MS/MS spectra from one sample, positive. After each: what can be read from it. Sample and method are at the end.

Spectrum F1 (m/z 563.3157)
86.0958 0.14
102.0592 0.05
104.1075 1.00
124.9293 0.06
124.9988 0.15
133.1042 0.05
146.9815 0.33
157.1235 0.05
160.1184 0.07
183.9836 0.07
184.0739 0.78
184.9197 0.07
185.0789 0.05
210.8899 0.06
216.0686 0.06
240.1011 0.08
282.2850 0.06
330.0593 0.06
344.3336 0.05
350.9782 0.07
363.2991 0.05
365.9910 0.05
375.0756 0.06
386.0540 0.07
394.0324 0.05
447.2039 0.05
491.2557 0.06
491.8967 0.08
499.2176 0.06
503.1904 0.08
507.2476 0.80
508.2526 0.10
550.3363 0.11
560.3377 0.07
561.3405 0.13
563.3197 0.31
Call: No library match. No confident formula. Fragments with one fitting formula: 157.1235 C9H17O2+, 104.1075 C5H14NO+, 86.0958 C5H12N+. Often a marker: 104.1075 (choline); isomers are possible. RT 482 s.

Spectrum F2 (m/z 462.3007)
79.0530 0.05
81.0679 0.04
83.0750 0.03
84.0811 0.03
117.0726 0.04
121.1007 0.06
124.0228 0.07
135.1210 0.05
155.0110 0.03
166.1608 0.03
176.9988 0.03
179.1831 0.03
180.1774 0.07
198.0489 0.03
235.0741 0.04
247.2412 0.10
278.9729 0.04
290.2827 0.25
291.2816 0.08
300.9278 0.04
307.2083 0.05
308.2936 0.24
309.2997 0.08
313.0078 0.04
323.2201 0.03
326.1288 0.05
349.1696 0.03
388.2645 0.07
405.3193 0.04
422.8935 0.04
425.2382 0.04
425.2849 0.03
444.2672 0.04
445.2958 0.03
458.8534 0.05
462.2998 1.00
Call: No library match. No confident formula. Fragments with one fitting formula: 166.1608 C11H20N+, 84.0811 C5H10N+. RT 487 s.

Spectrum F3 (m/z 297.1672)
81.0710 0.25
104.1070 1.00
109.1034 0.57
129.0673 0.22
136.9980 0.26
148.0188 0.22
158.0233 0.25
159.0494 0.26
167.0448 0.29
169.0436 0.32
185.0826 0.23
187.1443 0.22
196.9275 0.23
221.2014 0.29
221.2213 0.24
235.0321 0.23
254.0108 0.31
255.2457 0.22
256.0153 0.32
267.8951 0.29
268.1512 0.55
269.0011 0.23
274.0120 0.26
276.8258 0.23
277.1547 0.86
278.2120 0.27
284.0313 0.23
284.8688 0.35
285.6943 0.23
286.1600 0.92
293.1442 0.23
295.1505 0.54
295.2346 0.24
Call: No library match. No confident formula. Fragments with one fitting formula: 104.1070 C5H14NO+, 81.0710 C6H9+. Often a marker: 104.1070 (choline); isomers are possible. RT 493 s.

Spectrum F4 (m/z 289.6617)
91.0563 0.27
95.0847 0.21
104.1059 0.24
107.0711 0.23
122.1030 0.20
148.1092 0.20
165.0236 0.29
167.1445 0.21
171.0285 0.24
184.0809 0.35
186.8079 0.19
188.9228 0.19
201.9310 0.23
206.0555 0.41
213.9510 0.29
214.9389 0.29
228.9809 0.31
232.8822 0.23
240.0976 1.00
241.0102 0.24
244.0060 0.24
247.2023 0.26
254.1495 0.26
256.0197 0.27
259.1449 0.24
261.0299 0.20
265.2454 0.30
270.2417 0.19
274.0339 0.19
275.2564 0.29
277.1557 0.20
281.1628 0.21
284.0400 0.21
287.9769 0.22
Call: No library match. No confident formula. RT 508 s.

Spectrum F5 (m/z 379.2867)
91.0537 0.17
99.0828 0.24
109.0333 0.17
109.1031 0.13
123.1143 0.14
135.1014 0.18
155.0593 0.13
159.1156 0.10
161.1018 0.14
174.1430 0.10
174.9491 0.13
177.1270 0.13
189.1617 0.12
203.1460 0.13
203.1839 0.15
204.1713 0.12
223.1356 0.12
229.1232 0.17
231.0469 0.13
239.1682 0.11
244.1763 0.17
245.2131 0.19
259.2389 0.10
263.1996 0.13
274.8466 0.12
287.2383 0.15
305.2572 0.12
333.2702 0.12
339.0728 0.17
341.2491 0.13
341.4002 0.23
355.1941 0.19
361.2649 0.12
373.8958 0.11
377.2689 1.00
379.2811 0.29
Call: Ion formula probably C23H39O4+. A better scan would help confirm this. Much of the strong signal is not assigned to this ion. RT 571 s.

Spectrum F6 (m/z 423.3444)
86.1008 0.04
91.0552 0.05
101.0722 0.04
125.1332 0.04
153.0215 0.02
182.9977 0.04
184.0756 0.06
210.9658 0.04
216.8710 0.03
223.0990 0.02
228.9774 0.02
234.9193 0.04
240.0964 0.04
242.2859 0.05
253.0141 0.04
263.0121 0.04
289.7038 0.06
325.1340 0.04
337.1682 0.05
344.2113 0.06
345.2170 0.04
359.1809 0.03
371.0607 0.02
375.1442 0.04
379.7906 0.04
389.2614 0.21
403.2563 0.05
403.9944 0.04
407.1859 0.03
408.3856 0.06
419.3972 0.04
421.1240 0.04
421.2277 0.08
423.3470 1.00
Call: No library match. No confident formula. Fragments with one fitting formula: 125.1332 C9H17+, 101.0722 C4H9N2O+, 91.0552 C7H7+. Often a marker: 91.0552 (benzyl or tropylium); isomers are possible. RT 660 s.

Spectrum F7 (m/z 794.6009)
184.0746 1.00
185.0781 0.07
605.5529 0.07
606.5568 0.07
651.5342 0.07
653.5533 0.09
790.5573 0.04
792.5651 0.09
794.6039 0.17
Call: Probably PC O-38:5, C46H84NO7P, as [M+H]+. RT 720 s.
Assigned peaks: 794.6039 = C46H85NO7P+ (precursor) | 605.5529 = C39H73O4+ | 184.0746 = C5H15NO4P+

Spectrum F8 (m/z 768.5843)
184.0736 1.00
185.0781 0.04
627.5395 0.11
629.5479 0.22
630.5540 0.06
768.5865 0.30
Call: Ion formula probably C44H81NO7P+. What was isolated is the M+2 isotope of that ion. RT 730 s.

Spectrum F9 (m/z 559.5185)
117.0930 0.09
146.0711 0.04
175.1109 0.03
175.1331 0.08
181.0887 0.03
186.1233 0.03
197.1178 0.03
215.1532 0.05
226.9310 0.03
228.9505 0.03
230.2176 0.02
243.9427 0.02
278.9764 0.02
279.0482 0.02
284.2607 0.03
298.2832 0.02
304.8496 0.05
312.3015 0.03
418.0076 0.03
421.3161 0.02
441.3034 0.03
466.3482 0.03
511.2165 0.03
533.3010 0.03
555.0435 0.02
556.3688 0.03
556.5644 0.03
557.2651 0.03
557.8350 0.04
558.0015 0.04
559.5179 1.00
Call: Ion formula C34H68N2NaO2+; adduct and structure open. This ion alone may not settle the call. RT 750 s.

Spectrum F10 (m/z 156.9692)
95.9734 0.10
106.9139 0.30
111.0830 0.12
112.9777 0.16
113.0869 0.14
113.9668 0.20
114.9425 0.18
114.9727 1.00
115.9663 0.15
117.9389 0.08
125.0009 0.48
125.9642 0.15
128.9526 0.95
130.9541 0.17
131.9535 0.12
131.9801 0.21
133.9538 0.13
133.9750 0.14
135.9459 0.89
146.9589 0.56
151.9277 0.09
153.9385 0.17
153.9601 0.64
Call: Reads as inorganic or metal-containing ion. RT 844 s.

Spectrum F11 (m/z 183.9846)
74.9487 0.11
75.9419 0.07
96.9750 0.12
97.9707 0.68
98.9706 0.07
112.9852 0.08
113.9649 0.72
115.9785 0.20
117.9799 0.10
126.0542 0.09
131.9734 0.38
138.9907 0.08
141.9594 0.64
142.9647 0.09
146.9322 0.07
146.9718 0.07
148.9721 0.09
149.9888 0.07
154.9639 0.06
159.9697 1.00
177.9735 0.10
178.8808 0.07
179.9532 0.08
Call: Reads as inorganic or metal-containing ion. RT 898 s.

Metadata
Organism: Mus musculus
Instrument: maXis
Treatment: control with PIC
Material: placenta
Project: CalTech murine model autism study
